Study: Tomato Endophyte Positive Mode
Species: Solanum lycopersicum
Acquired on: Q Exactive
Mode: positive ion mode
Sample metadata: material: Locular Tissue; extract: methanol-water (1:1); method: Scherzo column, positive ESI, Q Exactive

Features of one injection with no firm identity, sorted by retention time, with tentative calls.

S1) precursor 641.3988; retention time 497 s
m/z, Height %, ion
70.0655, 29, C4H8N+
86.0966, 100, C5H12N+
112.0869, 2, 
130.0864, 5, C6H12NO2+
140.0820, 11, C6H10N3O+
172.1082, 9, C7H14N3O2+
225.1240, 13, C11H17N2O3+
243.1342, 3, 
269.1609, 17, C12H21N4O3+
286.1875, 7, C12H24N5O3+
641.3992, 77, C29H53N8O8+ (precursor)
Interpretation: Ion formula probably C29H53N8O8+.

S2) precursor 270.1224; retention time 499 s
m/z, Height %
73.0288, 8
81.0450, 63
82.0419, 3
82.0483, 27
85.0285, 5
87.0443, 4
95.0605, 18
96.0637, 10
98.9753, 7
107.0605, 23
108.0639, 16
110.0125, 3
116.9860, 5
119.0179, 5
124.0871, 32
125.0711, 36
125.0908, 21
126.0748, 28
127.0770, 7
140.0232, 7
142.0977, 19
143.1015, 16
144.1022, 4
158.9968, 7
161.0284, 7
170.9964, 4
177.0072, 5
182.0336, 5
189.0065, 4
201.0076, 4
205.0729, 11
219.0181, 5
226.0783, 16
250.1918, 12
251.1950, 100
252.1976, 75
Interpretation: Low-mass fragments fit 142.0977 C6H12N3O+, 125.0711 C6H9N2O+, 124.0871 C6H10N3+, 107.0605 C6H7N2+, 95.0605 C5H7N2+, 81.0450 C4H5N2+, 73.0288 C3H5O2+. No formula scored well. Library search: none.

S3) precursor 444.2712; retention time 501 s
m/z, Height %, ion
70.0654, 3, 
72.0812, 4, C4H10N+
73.0288, 2, 
76.0220, 3, 
81.0338, 4, C5H5O+
81.0450, 18, C4H5N2+
84.0447, 2, 
85.0286, 100, C4H5O2+
86.0966, 9, C5H12N+
87.0442, 2, 
91.0391, 6, C3H7O3+
95.0605, 6, C5H7N2+
97.0286, 26, C5H5O2+
99.0442, 5, C5H7O2+
107.0605, 10, C6H7N2+
109.0286, 10, C6H5O2+
120.0808, 2, 
124.0872, 15, C6H10N3+
125.0712, 21, C6H9N2O+
127.0391, 36, C6H7O3+
137.0594, 4, C8H9O2+
142.0977, 17, C6H12N3O+
145.0498, 60, C6H9O4+
147.0443, 5, C9H7O2+
162.0221, 3, 
163.0603, 9, C6H11O5+
179.0481, 3, 
185.1650, 2, 
264.2072, 70, C15H26N3O+
282.2177, 64, C15H28N3O2+
444.2728, 27, C21H38N3O7+ (precursor)
Interpretation: Ion C21H38N3O7+, likely [M+H]+ of C21H37N3O7; structure open.
Ranked candidates for C21H37N3O7 [M+H]+: CCCCCCCCC(=O)NC(COC1OC(CO)C(O)C(O)C1O)Cc1cnc[nH]1 (in silico), p=0.15; none of these, p=0.85

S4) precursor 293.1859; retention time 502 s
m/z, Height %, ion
79.0545, 2, 
81.0701, 4, 
84.0446, 4, C4H6NO+
85.0650, 3, 
86.0966, 100, C5H12N+
91.0543, 3, 
93.0700, 3, 
95.0858, 2, 
120.0809, 83, C8H10N+
121.0649, 4, 
136.0759, 7, C8H10NO+
163.0756, 3, 
165.0549, 3, 
180.1022, 70, C10H14NO2+
182.0815, 4, 
247.1082, 3, 
275.2005, 2, 
293.1847, 3, C16H25N2O3+ (precursor)
Interpretation: [M+H]+ of C16H24N2O3; a weak lead is COC(=O)C(Cc1ccccc1)NC(=O)C(N)CC(C)C or something close to it. Likely class: Carboxylic acids and derivatives.
Ranked candidates for C16H24N2O3 [M+H]+: COC(=O)C(Cc1ccccc1)NC(=O)C(N)CC(C)C, p=0.69; none of these, p=0.31

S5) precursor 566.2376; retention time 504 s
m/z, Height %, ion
70.0655, 10, C4H8N+
76.0219, 75, C2H6NS+
81.0337, 9, C5H5O+
81.0701, 6, C6H9+
84.0446, 15, C4H6NO+
85.0286, 6, C4H5O2+
86.0966, 36, C5H12N+
91.0543, 5, C7H7+
95.0492, 5, C6H7O+
109.1014, 25, C8H13+
116.0166, 22, C4H6NOS+
119.0858, 6, C9H11+
120.0809, 26, C8H10N+
130.0500, 17, C5H8NO3+
142.0322, 7, C6H8NOS+
144.0116, 17, C5H6NO2S+
155.1067, 7, C9H15O2+
159.1169, 8, C12H15+
162.0222, 60, C5H8NO3S+
173.1175, 24, C9H17O3+
177.0331, 9, 
179.0487, 93, 
180.1021, 33, C10H14NO2+
181.1055, 6, 
187.1121, 7, C13H15O+
223.1333, 28, C13H19O3+
233.0594, 26, 
280.1369, 9, C15H22NO2S+
293.1855, 18, C16H25N2O3+
294.1889, 6, 
308.0909, 100, 
383.1640, 9, C18H27N2O5S+
401.1750, 11, C18H29N2O6S+
447.3484, 5, 
535.7603, 14, 
536.2621, 8, 
Interpretation: Ion formula probably C23H40N3O11S+.

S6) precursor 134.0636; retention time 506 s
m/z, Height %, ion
70.0656, 1, 
74.0063, 30, C2H4NS+ loss of C3H8O
74.9379, 1, 
75.0266, 5, C3H7S+ loss of C2H5NO
78.0011, 10, CH4NOS+ loss of C4H8
82.0654, 4, C5H8N+ loss of H4OS
84.0810, 12, C5H10N+ loss of H2OS
89.0421, 1, 
92.0166, 11, C2H6NOS+ loss of C3H6
93.0370, 2, C3H9OS+ loss of C2H3N
99.0266, 1, 
105.0701, 1, 
106.0734, 2, 
107.0855, 1, 
134.0636, 100, C5H12NOS+ (precursor)
Interpretation: Ion C5H12NOS+, likely [M+H]+ of C5H11NOS; structure open.
Ranked candidates for C5H11NOS [M+H]+: CC(C)CC(=N)SO (in silico), p=0.18; none of these, p=0.82

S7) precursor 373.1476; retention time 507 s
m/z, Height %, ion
185.0424, 12, C6H10NaO5+
211.0945, 100, C9H16NaO4+
373.1477, 65, C15H26NaO9+ (precursor)
Interpretation: Ion C15H26NaO9+, likely [M+Na]+ of C15H26O9; structure open.
Ranked candidates for C15H26O9 [M+Na]+: AzAG, O=C(O)CCCCCCCC(=O)OC1OC(CO)C(O)C(O)C1O, p=0.12; none of these, p=0.88

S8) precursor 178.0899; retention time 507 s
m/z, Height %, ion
74.0062, 2, C2H4NS+
75.0266, 1, 
76.0219, 2, 
77.0059, 12, C2H5OS+
84.0810, 42, C5H10N+ loss of C2H6O2S
86.0061, 4, C3H4NS+ loss of C4H12O2
86.0602, 1, 
91.0543, 9, C7H7+ loss of H9NO2S
99.0265, 1, 
101.0421, 4, C5H9S+ loss of C2H7NO2
104.0166, 3, C3H6NOS+ loss of C4H10O
119.0493, 16, 
122.0604, 1, 
128.1071, 24, C7H14NO+ loss of H2OS
134.0636, 5, C5H12NOS+ loss of C2H4O
146.0320, 3, 
150.0540, 2, 
160.0792, 6, C7H14NOS+ loss of H2O
178.0898, 100, C7H16NO2S+ (precursor)
Interpretation: Ion formula probably C7H16NO2S+.

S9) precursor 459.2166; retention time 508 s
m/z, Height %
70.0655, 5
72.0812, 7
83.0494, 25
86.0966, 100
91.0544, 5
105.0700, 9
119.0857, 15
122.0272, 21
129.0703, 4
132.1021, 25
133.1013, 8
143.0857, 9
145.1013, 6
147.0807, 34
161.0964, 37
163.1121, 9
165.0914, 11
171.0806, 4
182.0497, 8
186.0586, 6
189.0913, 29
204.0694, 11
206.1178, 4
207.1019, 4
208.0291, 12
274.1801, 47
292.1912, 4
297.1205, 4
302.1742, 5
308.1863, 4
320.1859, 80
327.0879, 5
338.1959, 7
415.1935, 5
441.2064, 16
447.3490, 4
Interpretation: Losses from the precursor: H2O to 441.2064. Low-mass fragments fit 163.1121 C11H15O+, 145.1013 C11H13+, 143.0857 C11H11+, 133.1013 C10H13+, 132.1021 C6H14NO2+, 119.0857 C9H11+, 105.0700 C8H9+, 91.0544 C7H7+, 86.0966 C5H12N+, 83.0494 C5H7O+, 72.0812 C4H10N+, 70.0655 C4H8N+. Candidate ion formulas, none certain: C21H35N2O7S+, score 0.45. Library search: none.

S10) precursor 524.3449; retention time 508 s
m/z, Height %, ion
70.0655, 100, C4H8N+
86.0966, 8, C5H12N+
120.0809, 2, 
141.1024, 8, C7H13N2O+
146.1178, 5, C7H16NO2+
169.0975, 8, C8H13N2O2+
183.1495, 35, C10H19N2O+
211.1445, 21, C11H19N2O2+
243.1035, 2, 
243.1706, 76, C12H23N2O3+
282.1812, 16, C14H24N3O3+
314.2072, 12, C15H28N3O4+
524.3486, 7, C26H46N5O6+ (precursor)
Interpretation: Ion C26H46N5O6+, likely [M+H]+ of C26H45N5O6; structure open. Likely class: Polypeptides.

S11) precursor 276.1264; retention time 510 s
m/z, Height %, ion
70.0655, 20, C4H8N+
71.0495, 23, C4H7O+
76.0219, 12, C2H6NS+
79.0545, 8, C6H7+
81.0702, 9, C6H9+
86.0061, 26, C3H4NS+
86.9901, 14, C3H3OS+
88.0759, 7, C4H10NO+
91.0544, 11, C7H7+
93.0701, 25, C7H9+
95.0856, 9, C7H11+
97.0108, 29, C5H5S+
97.0650, 6, C6H9O+
97.1012, 6, C7H13+
105.0005, 6, C3H5O2S+
107.0857, 11, C8H11+
109.1014, 21, C8H13+
119.0857, 7, C9H11+
132.0115, 31, C4H6NO2S+
134.0813, 47, C5H12NO3+
135.0806, 10, C9H11O+
137.0963, 13, C9H13O+
151.0578, 8, C9H11S+
154.1228, 30, C9H16NO+
172.1335, 12, C9H18NO2+
177.0737, 6, C11H13S+ loss of CH9NO4
195.0840, 15, C11H15OS+ loss of CH7NO3
212.1107, 46, C11H18NOS+ loss of CH2O2 + H2O
213.0945, 6, C11H17O2S+ loss of CH5NO2
223.0792, 7, C12H15O2S+ loss of 2 H2O + NH3
230.1208, 29, C11H20NO2S+ loss of CH2O2
230.1398, 7, C11H20NO4+ loss of CH2S
258.1157, 25, C12H20NO3S+ loss of H2O
258.1701, 12, 
259.0998, 15, C12H19O4S+ loss of NH3
276.1260, 100, C12H22NO4S+ (precursor)
Interpretation: [M+H]+ of C12H21NO4S; best candidate, uncertain: 2-(7-carboxyheptyl)-1,3-thiazolidine-4-carboxylic acid, O=C(O)CCCCCCCC1NC(C(=O)O)CS1. Likely class: Carboxylic acids and derivatives.
Ranked candidates for C12H21NO4S [M+H]+: 2-(7-carboxyheptyl)-1,3-thiazolidine-4-carboxylic acid, O=C(O)CCCCCCCC1NC(C(=O)O)CS1, p=0.66; none of these, p=0.34

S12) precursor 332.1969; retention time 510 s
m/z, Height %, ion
86.0966, 31, C5H12N+
132.0809, 8, C9H10N+
141.1024, 6, C7H13N2O+
159.0920, 9, C10H11N2+
160.0760, 53, C10H10NO+
170.0605, 5, C11H8NO+
202.0865, 100, C12H12NO2+
219.1133, 49, C12H15N2O2+
332.1970, 8, C18H26N3O3+ (precursor)
Interpretation: [M+H]+ of C18H25N3O3; a weak lead is COC(=O)C(Cc1c[nH]c2ccccc12)NC(=O)C(N)CC(C)C or something close to it. Likely class: Carboxylic acids and derivatives.
Ranked candidates for C18H25N3O3 [M+H]+: COC(=O)C(Cc1c[nH]c2ccccc12)NC(=O)C(N)CC(C)C, p=0.61; CCC(C)C(N)C(=O)NC(Cc1c[nH]c2ccccc12)C(=O)OC, p=0.18; none of these, p=0.21

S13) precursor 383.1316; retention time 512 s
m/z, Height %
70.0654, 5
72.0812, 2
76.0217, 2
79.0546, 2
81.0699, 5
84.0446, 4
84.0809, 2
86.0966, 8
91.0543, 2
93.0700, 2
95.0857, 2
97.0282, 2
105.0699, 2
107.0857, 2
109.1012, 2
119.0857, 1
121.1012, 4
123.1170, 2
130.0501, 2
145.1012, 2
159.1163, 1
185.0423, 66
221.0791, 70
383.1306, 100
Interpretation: Losses from the precursor: C6H10O5 to 221.0791. Low-mass fragments fit 121.1012 C9H13+, 86.0966 C5H12N+, 81.0699 C6H9+, 70.0654 C4H8N+. No formula scored well. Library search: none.

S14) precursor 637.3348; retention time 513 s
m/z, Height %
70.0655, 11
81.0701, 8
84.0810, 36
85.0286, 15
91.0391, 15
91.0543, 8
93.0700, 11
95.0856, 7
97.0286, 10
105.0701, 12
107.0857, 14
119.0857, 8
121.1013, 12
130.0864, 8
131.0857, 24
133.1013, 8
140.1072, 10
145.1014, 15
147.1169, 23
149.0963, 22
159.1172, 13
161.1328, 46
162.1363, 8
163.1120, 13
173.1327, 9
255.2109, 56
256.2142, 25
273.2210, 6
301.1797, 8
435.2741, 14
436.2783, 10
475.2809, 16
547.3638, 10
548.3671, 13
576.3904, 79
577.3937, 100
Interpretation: Losses from the precursor: C6H10O5 to 475.2809. Low-mass fragments fit 173.1327 C13H17+, 163.1120 C11H15O+, 161.1328 C12H17+, 159.1172 C12H15+, 149.0963 C10H13O+, 147.1169 C11H15+, 145.1014 C11H13+, 140.1072 C8H14NO+, 133.1013 C10H13+, 131.0857 C10H11+, 130.0864 C6H12NO2+, 121.1013 C9H13+, 119.0857 C9H11+, 107.0857 C8H11+, 105.0701 C8H9+, 97.0286 C5H5O2+, 95.0856 C7H11+, 93.0700 C7H9+, 91.0543 C7H7+, 91.0391 C3H7O3+, 85.0286 C4H5O2+, 84.0810 C5H10N+, 81.0701 C6H9+, 70.0655 C4H8N+. No formula scored well. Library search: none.

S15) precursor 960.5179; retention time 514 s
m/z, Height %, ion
70.0655, 9, C4H8N+
81.0338, 9, C5H5O+
81.0701, 7, C6H9+
84.0810, 23, C5H10N+
85.0286, 100, C4H5O2+
91.0391, 15, C3H7O3+
91.0543, 10, C7H7+
93.0700, 12, C7H9+
95.0855, 6, C7H11+
97.0286, 43, C5H5O2+
99.0441, 6, C5H7O2+
105.0701, 14, C8H9+
107.0857, 13, C8H11+
109.0286, 11, C6H5O2+
109.0650, 9, C7H9O+
119.0857, 9, C9H11+
121.1013, 13, C9H13+
124.1123, 7, C8H14N+
127.0392, 35, C6H7O3+
131.0857, 33, C10H11+
133.1014, 7, C10H13+
140.1072, 15, C8H14NO+
145.0498, 34, C6H9O4+
145.1014, 17, C11H13+
147.1169, 17, C11H15+
149.0964, 30, C10H13O+
159.1171, 12, C12H15+
161.1328, 34, C12H17+
162.1281, 12, C11H16N+
163.0603, 6, C6H11O5+
163.1120, 14, C11H15O+
173.1327, 9, C13H17+
255.2110, 45, C19H27+
273.2215, 8, C19H29O+
900.4971, 70, C45H74NO17+ loss of C2H4O2
960.5173, 33, C47H78NO19+ (precursor)
Interpretation: Ion C47H78NO19+, likely [M+H]+ of C47H77NO19; structure open. Likely class: Steroids and steroid derivatives.
Ranked candidates for C47H77NO19 [M+H]+: CC(=O)OC1CC(C)CNC12OC1CC3C4CCC5CC(OC6OC(CO)C(OC7OC(CO)C(O)C(O)C7OC7OC(CO)C(O)C(O)C7O)C(O)C6O)CCC5(C)C4CCC3(C)C1C2C (in silico), p=0.12; CC(=O)OC1CC(C)CNC12OC1CC3C4CCC5CC(OC6OC(CO)C(O)C(OC7OC(CO)C(O)C(O)C7O)C6OC6OC(CO)C(O)C(O)C6O)CCC5(C)C4CCC3(C)C1C2C (in silico), p=0.04; none of these, p=0.84

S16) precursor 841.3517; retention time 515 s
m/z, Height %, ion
110.0965, 12, C7H12N+
120.0810, 12, C8H10N+
136.0757, 17, C8H10NO+
138.0915, 27, C8H12NO+
146.0602, 17, C9H8NO+
150.0915, 13, C9H12NO+
152.0708, 11, C8H10NO2+
163.0392, 39, C9H7O3+
166.0865, 75, C9H12NO2+
172.0395, 13, C10H6NO2+
190.0500, 17, C10H8NO3+
204.0659, 40, C11H10NO3+
263.1180, 12, C17H15N2O+
265.1335, 13, C17H17N2O+
279.1126, 16, C17H15N2O2+
281.1281, 15, C17H17N2O2+
285.1232, 14, C16H17N2O3+
291.1122, 18, C18H15N2O2+
293.1280, 21, C18H17N2O2+
297.1230, 40, C17H17N2O3+
299.1388, 28, C17H19N2O3+
309.1232, 23, C18H17N2O3+
311.1387, 15, C18H19N2O3+
315.1336, 26, C17H19N2O4+
319.1072, 18, C19H15N2O3+
325.1186, 36, C18H17N2O4+
337.1183, 100, C19H17N2O4+
357.1456, 12, C19H21N2O5+
464.2209, 31, 
490.1978, 53, C27H28N3O6+
522.2242, 34, C28H32N3O7+
626.2706, 12, C32H40N3O10+
629.2612, 11, 
647.2721, 32, 
652.2511, 30, C33H38N3O11+
684.2783, 11, C34H42N3O12+
Interpretation: [M+H]+ of C41H52N4O15; a weak lead is COC(=O)C1C(=O)c2c([nH]c(Cc3[nH]c(C=O)c(C)c3CCOC3OC(CO)C(O)C(O)C3O)c2C)C1c1[nH]c(CC2NC(=O)C(C(O)CO)=C2C)c(C)c1CCC(=O)O or something close to it. Likely class: Tetrapyrroles and derivatives.
Ranked candidates for C41H52N4O15 [M+H]+: COC(=O)C1C(=O)c2c([nH]c(Cc3[nH]c(C=O)c(C)c3CCOC3OC(CO)C(O)C(O)C3O)c2C)C1c1[nH]c(CC2NC(=O)C(C(O)CO)=C2C)c(C)c1CCC(=O)O, p=0.55; COC(=O)C1C(=O)c2c([nH]c(Cc3[nH]c(C=O)c(C)c3CCO)c2C)C1c1[nH]c(CC2NC(=O)C(C(O)CO)=C2C)c(C)c1CCC(=O)OC1OC(CO)C(O)C(O)C1O (in silico), p=0.03; none of these, p=0.42
